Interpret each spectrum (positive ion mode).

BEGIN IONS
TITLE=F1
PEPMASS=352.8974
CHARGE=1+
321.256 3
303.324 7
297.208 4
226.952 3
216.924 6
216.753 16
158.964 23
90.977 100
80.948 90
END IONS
Likely inorganic or metal-containing ion. Confidence 0.80. RT 13.0 min.

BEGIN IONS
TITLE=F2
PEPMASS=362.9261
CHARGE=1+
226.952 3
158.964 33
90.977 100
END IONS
Probably not a sample metabolite as such: salt cluster ion, C5H5O10Na6+. Confidence 0.94. RT 13.1 min.

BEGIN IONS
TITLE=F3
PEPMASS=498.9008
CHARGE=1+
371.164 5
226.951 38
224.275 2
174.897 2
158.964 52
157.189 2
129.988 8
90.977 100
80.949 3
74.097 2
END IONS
Probably not a sample metabolite as such: salt cluster ion, C7H3O10F6Na6+. Confidence 0.96. RT 13.1 min.

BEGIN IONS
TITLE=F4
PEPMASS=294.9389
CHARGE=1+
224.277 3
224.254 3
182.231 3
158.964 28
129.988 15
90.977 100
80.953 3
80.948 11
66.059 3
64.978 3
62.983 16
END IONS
Likely inorganic or metal-containing ion. Confidence 0.80. RT 13.1 min.

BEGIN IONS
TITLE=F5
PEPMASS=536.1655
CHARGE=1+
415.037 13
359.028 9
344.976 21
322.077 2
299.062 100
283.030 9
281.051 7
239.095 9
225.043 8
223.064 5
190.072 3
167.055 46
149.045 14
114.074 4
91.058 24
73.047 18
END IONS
Likely siloxane background ion. Confidence 0.95. RT 13.1 min.

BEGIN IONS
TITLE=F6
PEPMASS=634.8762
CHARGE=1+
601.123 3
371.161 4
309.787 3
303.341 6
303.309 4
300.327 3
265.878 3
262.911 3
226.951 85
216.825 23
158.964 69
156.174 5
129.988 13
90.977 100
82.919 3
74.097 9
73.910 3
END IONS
Likely inorganic or metal-containing ion. Confidence 0.80. RT 13.1 min.

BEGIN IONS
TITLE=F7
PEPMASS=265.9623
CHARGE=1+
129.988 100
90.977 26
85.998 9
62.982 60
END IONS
Likely inorganic or metal-containing ion. Confidence 0.80. RT 13.1 min.

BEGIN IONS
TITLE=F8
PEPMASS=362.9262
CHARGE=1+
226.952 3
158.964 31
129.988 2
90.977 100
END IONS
Probably not a sample metabolite as such: salt cluster ion, C5H5O10Na6+. Confidence 0.94. RT 13.2 min.

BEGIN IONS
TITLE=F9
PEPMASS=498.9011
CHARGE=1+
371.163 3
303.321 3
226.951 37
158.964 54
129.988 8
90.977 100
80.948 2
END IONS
Probably not a sample metabolite as such: salt cluster ion, C7H3O10F6Na6+. Confidence 0.96. RT 13.2 min.

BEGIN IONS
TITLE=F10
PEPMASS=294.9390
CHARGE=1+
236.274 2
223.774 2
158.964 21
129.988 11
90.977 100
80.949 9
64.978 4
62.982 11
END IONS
Likely inorganic or metal-containing ion. Confidence 0.80. RT 13.2 min.

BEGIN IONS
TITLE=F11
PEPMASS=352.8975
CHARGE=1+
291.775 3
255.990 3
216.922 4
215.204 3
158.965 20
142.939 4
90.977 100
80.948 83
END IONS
Likely inorganic or metal-containing ion. Confidence 0.80. RT 13.2 min.

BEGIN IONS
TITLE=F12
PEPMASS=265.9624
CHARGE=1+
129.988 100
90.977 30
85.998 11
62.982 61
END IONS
Likely inorganic or metal-containing ion. Confidence 0.80. RT 13.2 min.

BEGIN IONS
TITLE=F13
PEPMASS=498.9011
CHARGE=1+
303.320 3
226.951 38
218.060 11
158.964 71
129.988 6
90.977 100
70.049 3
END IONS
Probably not a sample metabolite as such: salt cluster ion, C7H3O10F6Na6+. Confidence 0.96. RT 13.2 min.

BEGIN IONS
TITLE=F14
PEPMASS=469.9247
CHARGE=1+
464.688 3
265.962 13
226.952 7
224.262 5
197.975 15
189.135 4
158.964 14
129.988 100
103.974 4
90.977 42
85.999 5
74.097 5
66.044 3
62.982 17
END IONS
Likely inorganic or metal-containing ion. Confidence 0.80. RT 13.3 min.

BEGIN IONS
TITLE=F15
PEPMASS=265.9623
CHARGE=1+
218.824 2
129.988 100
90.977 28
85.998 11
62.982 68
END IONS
Likely inorganic or metal-containing ion. Confidence 0.80. RT 13.3 min.

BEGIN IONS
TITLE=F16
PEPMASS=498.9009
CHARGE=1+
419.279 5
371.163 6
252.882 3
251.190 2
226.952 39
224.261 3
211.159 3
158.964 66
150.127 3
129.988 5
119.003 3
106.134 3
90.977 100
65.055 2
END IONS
Probably not a sample metabolite as such: salt cluster ion, C7H3O10F6Na6+. Confidence 0.96. RT 13.4 min.

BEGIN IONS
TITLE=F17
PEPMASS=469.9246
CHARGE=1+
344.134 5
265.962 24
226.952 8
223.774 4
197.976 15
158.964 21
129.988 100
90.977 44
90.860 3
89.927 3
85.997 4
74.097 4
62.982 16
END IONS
Likely inorganic or metal-containing ion. Confidence 0.80. RT 13.4 min.

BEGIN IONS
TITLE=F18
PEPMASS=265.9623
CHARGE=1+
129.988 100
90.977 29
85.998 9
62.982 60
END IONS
Likely inorganic or metal-containing ion. Confidence 0.80. RT 13.4 min.

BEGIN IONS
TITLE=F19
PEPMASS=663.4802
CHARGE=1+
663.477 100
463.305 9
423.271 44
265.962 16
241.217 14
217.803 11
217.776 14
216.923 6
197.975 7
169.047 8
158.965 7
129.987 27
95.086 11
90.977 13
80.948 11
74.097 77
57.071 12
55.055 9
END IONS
Small ions: 95.086 C7H11+, 74.097 C4H12N+. No confident formula. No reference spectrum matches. RT 13.4 min.

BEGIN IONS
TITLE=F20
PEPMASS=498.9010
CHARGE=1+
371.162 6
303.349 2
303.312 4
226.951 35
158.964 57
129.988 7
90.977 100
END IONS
Probably not a sample metabolite as such: salt cluster ion, C7H3O10F6Na6+. Confidence 0.96. RT 13.4 min.

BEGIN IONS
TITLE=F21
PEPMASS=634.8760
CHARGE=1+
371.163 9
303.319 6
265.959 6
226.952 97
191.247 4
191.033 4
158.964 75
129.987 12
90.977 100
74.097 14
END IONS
Likely inorganic or metal-containing ion. Confidence 0.80. RT 13.4 min.

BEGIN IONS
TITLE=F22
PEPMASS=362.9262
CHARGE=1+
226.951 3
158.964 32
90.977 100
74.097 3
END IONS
Probably not a sample metabolite as such: salt cluster ion, C5H5O10Na6+. Confidence 0.94. RT 13.5 min.

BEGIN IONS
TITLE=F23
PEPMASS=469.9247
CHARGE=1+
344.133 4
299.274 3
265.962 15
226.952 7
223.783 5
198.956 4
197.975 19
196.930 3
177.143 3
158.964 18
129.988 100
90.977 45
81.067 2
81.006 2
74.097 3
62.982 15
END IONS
Likely inorganic or metal-containing ion. Confidence 0.80. RT 13.5 min.

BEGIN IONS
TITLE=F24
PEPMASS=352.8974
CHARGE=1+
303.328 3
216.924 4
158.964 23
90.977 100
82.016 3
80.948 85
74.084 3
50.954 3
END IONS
Likely inorganic or metal-containing ion. Confidence 0.80. RT 13.5 min.

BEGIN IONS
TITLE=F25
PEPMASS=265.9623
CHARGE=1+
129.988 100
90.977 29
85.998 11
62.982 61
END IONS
Likely inorganic or metal-containing ion. Confidence 0.80. RT 13.5 min.

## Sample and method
Source given for the study: environmental samples
Instrument: Q Exactive HF
Preparation in this study: Seawater DOM solid-phase extracted on PPL cartridges; LC-MS/MS in positive mode on a Q Exactive HF.
Material: seawater dissolved organic matter
Method: LC-MS/MS positive mode, Q Exactive HF
Setting: incubation experiment E3
Extract: PPL solid-phase extraction
Project: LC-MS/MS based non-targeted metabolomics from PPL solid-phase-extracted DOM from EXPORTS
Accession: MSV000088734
